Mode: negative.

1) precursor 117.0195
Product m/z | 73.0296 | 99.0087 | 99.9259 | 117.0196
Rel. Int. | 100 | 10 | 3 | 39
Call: Likely Succinic acid, O=C(O)CCC(=O)O (C4H6O4, [M-H]-). Elutes at 8.0 min. Energy setting: 77.
Chance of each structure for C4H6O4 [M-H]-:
78% Succinic acid, O=C(O)CCC(=O)O
22% not listed

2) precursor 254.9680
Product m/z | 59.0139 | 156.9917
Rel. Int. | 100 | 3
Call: Likely salt cluster ion: C4H9O8PK-. A better scan would help confirm this. Elutes at 8.1 min. Energy setting: 77.

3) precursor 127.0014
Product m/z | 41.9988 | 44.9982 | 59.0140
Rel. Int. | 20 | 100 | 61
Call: Likely salt cluster ion: C3H4O4Na-. Elutes at 8.1 min. Energy setting: 77.

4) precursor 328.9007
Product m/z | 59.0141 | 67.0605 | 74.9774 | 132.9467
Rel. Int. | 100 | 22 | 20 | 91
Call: Likely salt cluster ion: C4H9O8ClPK2-. A better scan would help confirm this. Elutes at 8.1 min. Energy setting: 77.

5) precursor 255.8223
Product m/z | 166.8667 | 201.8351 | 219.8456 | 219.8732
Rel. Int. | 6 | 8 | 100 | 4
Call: Reads as inorganic or metal-containing ion. Elutes at 8.0 min. Energy setting: 77.

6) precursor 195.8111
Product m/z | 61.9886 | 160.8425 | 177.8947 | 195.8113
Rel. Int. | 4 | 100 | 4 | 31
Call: Reads as inorganic or metal-containing ion. Elutes at 8.0 min. Energy setting: 77.

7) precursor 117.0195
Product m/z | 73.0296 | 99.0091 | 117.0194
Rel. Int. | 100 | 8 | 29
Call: [M-H]- of C4H6O4; best candidate, uncertain: Succinic acid, O=C(O)CCC(=O)O. Elutes at 8.1 min. Energy setting: 77.
Chance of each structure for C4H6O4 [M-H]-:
50% Succinic acid, O=C(O)CCC(=O)O
50% not listed

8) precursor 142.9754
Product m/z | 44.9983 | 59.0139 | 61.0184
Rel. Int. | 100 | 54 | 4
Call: Likely salt cluster ion: C3H4O4K-. Elutes at 8.1 min. Energy setting: 77.

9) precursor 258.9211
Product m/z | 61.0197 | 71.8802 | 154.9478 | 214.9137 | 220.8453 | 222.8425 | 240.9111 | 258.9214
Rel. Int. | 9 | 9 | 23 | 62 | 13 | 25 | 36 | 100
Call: Reads as inorganic or metal-containing ion. Elutes at 8.0 min. Energy setting: 77.

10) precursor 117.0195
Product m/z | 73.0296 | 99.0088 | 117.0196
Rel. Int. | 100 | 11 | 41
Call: [M-H]- of C4H6O4; best candidate, uncertain: Succinic acid, O=C(O)CCC(=O)O. Elutes at 8.0 min. Energy setting: 77.
Chance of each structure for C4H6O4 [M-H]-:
50% Succinic acid, O=C(O)CCC(=O)O
50% not listed

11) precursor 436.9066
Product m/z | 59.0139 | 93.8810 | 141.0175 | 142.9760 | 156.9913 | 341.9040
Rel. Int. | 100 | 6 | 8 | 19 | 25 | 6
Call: Likely salt cluster ion: C5H7O14PNa5-. Elutes at 8.1 min. Energy setting: 77.

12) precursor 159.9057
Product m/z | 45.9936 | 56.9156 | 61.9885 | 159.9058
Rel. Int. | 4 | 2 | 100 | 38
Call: Reads as inorganic or metal-containing ion. A better scan would help confirm this. Elutes at 8.0 min. Energy setting: 77.

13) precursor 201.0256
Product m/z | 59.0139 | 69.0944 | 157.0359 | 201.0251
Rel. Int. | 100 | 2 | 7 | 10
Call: Tentative formulas, best first: C5H13O4S2-, score 0.13. Elutes at 8.1 min. Energy setting: 77.

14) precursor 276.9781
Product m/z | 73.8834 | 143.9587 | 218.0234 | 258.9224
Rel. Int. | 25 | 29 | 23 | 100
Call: Reads as inorganic or metal-containing ion. Elutes at 8.0 min. Energy setting: 77.

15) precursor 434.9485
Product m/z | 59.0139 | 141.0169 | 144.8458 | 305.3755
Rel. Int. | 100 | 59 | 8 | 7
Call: Likely salt cluster ion: C8H15O12PNaK2-. A better scan would help confirm this. Elutes at 8.1 min. Energy setting: 77.

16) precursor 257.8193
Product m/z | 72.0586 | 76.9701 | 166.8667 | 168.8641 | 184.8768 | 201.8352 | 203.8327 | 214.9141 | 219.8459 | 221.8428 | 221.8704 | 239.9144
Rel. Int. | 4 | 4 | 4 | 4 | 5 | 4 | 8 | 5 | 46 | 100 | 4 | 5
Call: Reads as inorganic or metal-containing ion. Elutes at 8.0 min. Energy setting: 77.

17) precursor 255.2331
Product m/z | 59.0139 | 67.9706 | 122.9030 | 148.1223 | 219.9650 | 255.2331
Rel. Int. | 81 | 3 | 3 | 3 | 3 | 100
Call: Ion C16H31O2-, likely [M-H]- of C16H32O2; structure open. Elutes at 8.1 min. Energy setting: 77.
Chance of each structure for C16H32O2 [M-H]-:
28% Tetradecyl acetate, CCCCCCCCCCCCCCOC(C)=O
4% tetradecan-2-yl acetate, CCCCCCCCCCCCC(C)OC(C)=O
68% not listed

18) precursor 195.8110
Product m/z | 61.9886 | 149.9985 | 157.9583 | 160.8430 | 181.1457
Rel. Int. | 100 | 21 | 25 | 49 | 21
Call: Reads as inorganic or metal-containing ion. A better scan would help confirm this. Elutes at 8.0 min. Energy setting: 77.

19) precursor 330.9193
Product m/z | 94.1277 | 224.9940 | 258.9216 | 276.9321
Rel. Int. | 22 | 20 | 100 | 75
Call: Reads as inorganic or metal-containing ion. Elutes at 8.0 min. Energy setting: 77.

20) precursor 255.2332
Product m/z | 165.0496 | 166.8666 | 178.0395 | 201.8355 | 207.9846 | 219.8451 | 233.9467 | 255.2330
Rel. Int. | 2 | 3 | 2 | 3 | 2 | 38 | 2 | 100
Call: Tentative composition C16H31O2-. Elutes at 8.0 min. Energy setting: 77.

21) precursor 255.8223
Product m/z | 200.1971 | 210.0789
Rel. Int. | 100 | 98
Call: Reads as inorganic or metal-containing ion. A better scan would help confirm this. Elutes at 8.0 min. Energy setting: 77.

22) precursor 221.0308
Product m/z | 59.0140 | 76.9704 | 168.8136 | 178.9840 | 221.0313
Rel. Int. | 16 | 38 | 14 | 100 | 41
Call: Reads as inorganic or metal-containing ion. Elutes at 8.1 min. Energy setting: 77.

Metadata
Sample origin: Escherichia coli
Mass spectrometer: Thermo Orbitrap Exploris 240
Preparation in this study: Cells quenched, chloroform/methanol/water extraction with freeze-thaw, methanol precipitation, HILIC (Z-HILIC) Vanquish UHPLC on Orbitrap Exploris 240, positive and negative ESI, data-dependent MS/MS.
This injection: time: 4 h; strain: clinical isolate; material: bacterial cell pellet; treatment: untreated growth control
Data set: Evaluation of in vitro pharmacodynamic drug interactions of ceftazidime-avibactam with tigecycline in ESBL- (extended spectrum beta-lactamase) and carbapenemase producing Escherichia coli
